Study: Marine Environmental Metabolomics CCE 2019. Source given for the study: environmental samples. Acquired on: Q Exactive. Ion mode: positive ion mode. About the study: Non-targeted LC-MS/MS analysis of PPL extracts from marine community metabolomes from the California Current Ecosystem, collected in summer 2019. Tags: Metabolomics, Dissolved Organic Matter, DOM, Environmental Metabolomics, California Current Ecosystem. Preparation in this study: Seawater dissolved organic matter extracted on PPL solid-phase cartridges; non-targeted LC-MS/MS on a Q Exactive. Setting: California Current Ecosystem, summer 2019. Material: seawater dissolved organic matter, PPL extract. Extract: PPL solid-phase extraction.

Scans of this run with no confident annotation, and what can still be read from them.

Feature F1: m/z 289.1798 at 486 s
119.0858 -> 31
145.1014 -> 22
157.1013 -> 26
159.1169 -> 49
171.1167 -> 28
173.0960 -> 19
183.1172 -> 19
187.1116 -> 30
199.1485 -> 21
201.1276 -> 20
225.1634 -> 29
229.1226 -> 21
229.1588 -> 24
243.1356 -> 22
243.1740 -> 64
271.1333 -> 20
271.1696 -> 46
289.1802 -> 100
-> Composition C18H25O3+; not identified further. (p = 0.99)

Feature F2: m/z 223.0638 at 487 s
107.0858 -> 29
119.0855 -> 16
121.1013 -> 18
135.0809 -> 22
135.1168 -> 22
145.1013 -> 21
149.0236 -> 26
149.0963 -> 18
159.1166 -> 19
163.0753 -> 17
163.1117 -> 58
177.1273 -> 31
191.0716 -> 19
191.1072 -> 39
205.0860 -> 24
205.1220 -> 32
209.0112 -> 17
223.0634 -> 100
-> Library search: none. Formula: undetermined. By mass alone: 135.0809 C9H11O+, 119.0855 C9H11+, 107.0858 C8H11+.

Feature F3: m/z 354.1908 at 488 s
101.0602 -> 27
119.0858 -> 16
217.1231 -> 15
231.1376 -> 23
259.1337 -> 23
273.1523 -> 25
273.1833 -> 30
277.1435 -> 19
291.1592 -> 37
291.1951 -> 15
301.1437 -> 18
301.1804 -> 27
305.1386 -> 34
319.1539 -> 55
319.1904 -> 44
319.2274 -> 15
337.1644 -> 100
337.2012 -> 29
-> Likely formula C18H24O6 ([M+NH4]+, ion C18H28NO6+). (p = 0.96)

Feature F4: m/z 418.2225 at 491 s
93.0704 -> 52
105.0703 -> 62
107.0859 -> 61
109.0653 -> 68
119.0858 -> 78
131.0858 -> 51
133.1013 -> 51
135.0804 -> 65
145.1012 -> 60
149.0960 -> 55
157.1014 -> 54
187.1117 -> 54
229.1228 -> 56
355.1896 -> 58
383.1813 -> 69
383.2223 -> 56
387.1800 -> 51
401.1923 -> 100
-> Ion formula probably C23H32NO6+. (p = 0.58)

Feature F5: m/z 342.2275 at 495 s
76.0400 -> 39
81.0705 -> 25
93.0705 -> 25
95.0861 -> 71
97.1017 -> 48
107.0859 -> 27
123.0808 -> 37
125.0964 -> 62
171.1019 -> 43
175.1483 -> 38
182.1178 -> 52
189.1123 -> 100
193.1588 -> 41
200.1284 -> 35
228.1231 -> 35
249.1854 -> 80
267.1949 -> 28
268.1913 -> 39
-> Tentatively the lipid FA 16:2;O2 amide of glycine (C18H31NO5, [M+H]+). (p = 0.54)

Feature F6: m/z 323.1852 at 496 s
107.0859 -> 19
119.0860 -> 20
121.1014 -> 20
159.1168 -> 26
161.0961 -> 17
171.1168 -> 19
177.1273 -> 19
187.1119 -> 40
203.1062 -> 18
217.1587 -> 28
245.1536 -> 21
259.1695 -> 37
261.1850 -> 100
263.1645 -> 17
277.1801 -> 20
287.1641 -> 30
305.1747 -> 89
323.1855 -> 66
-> Likely formula C18H26O5 ([M+H]+, ion C18H27O5+). (p = 0.84)

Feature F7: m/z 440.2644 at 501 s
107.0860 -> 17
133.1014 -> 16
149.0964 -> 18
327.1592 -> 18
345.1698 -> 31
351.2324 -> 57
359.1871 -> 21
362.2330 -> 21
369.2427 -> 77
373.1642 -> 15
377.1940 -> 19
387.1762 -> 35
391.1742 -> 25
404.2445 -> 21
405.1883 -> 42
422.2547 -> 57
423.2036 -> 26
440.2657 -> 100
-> Ion formula probably C23H38NO7+. (p = 0.75)

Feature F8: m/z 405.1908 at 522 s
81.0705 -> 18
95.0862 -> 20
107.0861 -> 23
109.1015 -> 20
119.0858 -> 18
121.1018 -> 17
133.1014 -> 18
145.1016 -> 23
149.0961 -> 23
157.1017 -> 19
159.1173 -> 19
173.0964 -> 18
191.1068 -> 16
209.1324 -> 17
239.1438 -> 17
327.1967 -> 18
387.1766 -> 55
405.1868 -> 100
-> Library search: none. Formula: undetermined. By mass alone: 159.1173 C12H15+, 149.0961 C10H13O+, 109.1015 C8H13+, 107.0861 C8H11+, 95.0862 C7H11+.

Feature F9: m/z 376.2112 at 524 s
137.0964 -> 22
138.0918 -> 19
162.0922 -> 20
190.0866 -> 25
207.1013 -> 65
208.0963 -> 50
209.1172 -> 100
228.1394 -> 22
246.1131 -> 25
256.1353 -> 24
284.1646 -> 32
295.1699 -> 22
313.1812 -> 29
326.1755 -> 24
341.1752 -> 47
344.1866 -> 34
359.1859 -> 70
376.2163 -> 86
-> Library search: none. Formula: undetermined. Precursor loses NH3 to 359.1859, CH4O to 344.1866, H2O + NH3 to 341.1752. By mass alone: 138.0918 C8H12NO+, 137.0964 C9H13O+.

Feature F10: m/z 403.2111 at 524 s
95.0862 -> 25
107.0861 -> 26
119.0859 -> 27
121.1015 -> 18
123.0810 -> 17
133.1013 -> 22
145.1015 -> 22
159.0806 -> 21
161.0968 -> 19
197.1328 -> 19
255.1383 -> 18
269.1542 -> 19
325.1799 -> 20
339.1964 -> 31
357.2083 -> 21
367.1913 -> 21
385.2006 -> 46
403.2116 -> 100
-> Composition C23H31O6+; not identified further. (p = 0.99)

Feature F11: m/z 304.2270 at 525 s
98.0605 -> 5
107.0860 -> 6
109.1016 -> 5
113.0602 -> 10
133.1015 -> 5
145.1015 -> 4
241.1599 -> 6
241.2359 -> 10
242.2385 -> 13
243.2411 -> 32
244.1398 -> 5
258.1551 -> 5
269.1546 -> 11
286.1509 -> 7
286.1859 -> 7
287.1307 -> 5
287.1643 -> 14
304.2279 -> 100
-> Ion formula probably C19H30NO2+. This scan alone may not settle the call.

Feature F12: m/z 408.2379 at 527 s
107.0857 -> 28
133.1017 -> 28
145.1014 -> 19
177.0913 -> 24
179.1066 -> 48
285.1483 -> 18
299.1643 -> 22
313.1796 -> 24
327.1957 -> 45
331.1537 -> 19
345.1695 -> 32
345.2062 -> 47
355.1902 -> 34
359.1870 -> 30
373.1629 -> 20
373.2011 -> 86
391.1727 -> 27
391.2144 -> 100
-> Likely formula C22H30O6 ([M+NH4]+, ion C22H34NO6+). (p = 0.96)

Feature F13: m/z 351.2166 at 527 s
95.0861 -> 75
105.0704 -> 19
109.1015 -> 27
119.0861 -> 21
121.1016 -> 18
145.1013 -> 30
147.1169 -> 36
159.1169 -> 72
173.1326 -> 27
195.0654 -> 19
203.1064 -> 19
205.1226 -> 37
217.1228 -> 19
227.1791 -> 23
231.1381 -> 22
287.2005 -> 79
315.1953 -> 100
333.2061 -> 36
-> Likely formula C20H30O5 ([M+H]+, ion C20H31O5+). (p = 0.96)

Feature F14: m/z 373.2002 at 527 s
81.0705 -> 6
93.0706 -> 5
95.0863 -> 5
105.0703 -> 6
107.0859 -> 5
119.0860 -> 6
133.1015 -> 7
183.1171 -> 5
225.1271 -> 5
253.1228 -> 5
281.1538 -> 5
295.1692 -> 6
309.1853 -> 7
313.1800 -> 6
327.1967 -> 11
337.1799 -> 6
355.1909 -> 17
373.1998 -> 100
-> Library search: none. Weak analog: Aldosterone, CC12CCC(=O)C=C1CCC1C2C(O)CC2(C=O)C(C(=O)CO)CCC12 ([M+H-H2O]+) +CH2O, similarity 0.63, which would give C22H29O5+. Ranked ion formulas (unconfirmed): C22H29O5+, score 0.86. Precursor loses H2O to 355.1909, CH2O2 to 327.1967, C2H4O2 to 313.1800, CH2O2 + H2O to 309.1853. By mass alone: 133.1015 C10H13+, 119.0860 C9H11+, 107.0859 C8H11+, 105.0703 C8H9+, 81.0705 C6H9+.

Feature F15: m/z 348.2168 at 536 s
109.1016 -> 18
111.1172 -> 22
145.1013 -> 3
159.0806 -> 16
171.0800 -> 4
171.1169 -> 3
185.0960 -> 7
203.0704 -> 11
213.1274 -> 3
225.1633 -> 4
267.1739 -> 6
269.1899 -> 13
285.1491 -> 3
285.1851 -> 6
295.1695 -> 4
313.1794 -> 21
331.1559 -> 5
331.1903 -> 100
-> Likely formula C20H26O4 ([M+NH4]+, ion C20H30NO4+).
